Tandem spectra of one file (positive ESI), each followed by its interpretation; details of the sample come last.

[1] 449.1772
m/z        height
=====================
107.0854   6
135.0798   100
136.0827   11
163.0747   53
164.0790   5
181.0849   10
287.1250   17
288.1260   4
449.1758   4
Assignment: Mass differences fit C6H10O5 to 287.1250. C21H30NaO9+; most likely C21H30O9 as [M+Na]+. No structure assigned. A better scan would help confirm this. tR 3.9 min.

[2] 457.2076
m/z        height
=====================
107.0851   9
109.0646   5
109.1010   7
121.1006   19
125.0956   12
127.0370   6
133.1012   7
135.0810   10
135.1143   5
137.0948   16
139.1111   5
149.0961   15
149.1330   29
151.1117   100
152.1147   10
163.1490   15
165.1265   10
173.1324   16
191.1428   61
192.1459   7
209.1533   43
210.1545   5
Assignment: C22H33O10+; most likely C22H32O10 as [M+H]+. No structure assigned. tR 4.3 min.
Structure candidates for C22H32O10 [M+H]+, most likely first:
- CC1=CC(=O)CC(C)(C)C1C=CC(C)OC1OC(COC(=O)CC(=O)O)C(O)C(O)C1O (in silico), p=14%
- none of these, p=86%

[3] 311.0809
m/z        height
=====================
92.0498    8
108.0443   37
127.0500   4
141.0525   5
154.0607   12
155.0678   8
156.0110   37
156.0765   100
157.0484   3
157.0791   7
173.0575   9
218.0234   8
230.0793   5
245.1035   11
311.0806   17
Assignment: Likely Sulfadimethoxine, COc1cc(NS(=O)(=O)c2ccc(N)cc2)nc(OC)n1 (C12H14N4O4S, [M+H]+). Likely class: Benzene and substituted derivatives. tR 4.4 min.
Structure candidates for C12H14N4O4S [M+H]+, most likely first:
- Sulfadimethoxine, COc1cc(NS(=O)(=O)c2ccc(N)cc2)nc(OC)n1, p=79%
- sulphamoprine, COc1cc(OC)nc(NS(=O)(=O)c2ccc(N)cc2)n1, p=9%
- Sulfadoxine, COc1ncnc(NS(=O)(=O)c2ccc(N)cc2)c1OC, p=5%
- none of these, p=7%

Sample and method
Source given for the study: food metagenome
Mass spectrometer: maXis
Study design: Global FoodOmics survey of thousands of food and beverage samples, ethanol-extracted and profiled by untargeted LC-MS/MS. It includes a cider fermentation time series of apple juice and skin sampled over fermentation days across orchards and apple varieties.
Sample: material: food; method: C18 reverse phase, positive ESI, maXis Impact HD; extract: ethanol-water
Dataset: GFOP - Food - Plate1-26;28
Keywords: Food, Global FoodOmics, GFOP, Beverage
